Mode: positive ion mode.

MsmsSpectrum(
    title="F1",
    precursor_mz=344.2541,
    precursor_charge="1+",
    peaks=[(69.0703, 15), (70.0655, 44, "C4H8N+"), (72.0811, 162, "C4H10N+"), (74.0604, 28), (84.0445, 13), (86.0966, 999, "C5H12N+"), (116.0706, 11), (132.1020, 135, "C6H14NO2+"), (140.0707, 40, "C7H10NO2+"), (185.0926, 20), (185.1650, 318, "C10H21N2O+ (loss of C7H13NO3)"), (199.1806, 300, "C11H23N2O+ (loss of C6H11NO3)"), (213.0876, 12), (213.1599, 140, "C11H21N2O2+ (loss of C6H13NO2)"), (227.1756, 96, "C12H23N2O2+ (loss of C5H11NO2)"), (231.1709, 45, "C11H23N2O3+ (loss of C6H11NO)"), (245.1859, 12)]
)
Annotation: [M+H]+ of C17H33N3O4; a weak lead is Val-Leu-Ile, CCC(C)C(NC(=O)C(CC(C)C)NC(=O)C(N)C(C)C)C(=O)O or something close to it. Likely class: Polypeptides. (p = 0.51). It comes off at 4.9 min.

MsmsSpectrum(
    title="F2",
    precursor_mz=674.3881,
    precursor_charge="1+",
    peaks=[(50.9234, 28), (70.0655, 999, "C4H8N+"), (72.0810, 113, "C4H10N+"), (86.0601, 44, "C4H8NO+"), (86.0966, 146, "C5H12N+"), (89.9794, 35), (91.8899, 56), (115.0867, 48, "C5H11N2O+"), (118.0861, 36), (120.0810, 206, "C8H10N+"), (136.0752, 44, "C8H10NO+"), (171.0757, 76, "C7H11N2O3+"), (183.1502, 83, "C10H19N2O+"), (185.0925, 41, "C8H13N2O3+"), (187.1081, 47, "C8H15N2O3+"), (200.1030, 101, "C8H14N3O3+"), (201.0882, 36), (217.1342, 169, "C13H17N2O+"), (226.1190, 105, "C10H16N3O3+"), (245.1284, 48, "C14H17N2O2+"), (310.0071, 40), (332.1424, 54), (403.2683, 175), (611.8435, 38), (674.3842, 113, "C33H52N7O8+ (precursor)")]
)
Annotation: Best ion formula, uncertain: C33H52N7O8+. (p = 0.57). It comes off at 4.9 min.

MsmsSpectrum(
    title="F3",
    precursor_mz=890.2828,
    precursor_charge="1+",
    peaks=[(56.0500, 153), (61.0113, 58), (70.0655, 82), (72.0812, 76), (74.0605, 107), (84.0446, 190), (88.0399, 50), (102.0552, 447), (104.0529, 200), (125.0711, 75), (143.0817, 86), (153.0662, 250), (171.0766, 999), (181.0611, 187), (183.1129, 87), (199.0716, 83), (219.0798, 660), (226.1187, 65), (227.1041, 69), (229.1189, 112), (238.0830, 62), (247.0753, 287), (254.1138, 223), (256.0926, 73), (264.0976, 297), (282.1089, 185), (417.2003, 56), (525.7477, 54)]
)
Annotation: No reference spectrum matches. Formula: undetermined. Low-mass fragments fit 171.0766 C7H11N2O3+, 153.0662 C7H9N2O2+, 143.0817 C6H11N2O2+, 125.0711 C6H9N2O+, 102.0552 C4H8NO2+, 84.0446 C4H6NO+, 74.0605 C3H8NO+, 72.0812 C4H10N+, 70.0655 C4H8N+, 56.0500 C3H6N+. It comes off at 5.0 min.

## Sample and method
Source given for the study: 818|Bacteroides thetaiotaomicron
Instrument: Q Exactive
Preparation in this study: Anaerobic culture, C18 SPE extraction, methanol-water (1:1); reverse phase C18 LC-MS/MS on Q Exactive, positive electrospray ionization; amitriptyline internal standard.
Treatment: Onions extract
Extract: C18 SPE, methanol-water (1:1)
Time: 72 h
Medium: PSB
Method: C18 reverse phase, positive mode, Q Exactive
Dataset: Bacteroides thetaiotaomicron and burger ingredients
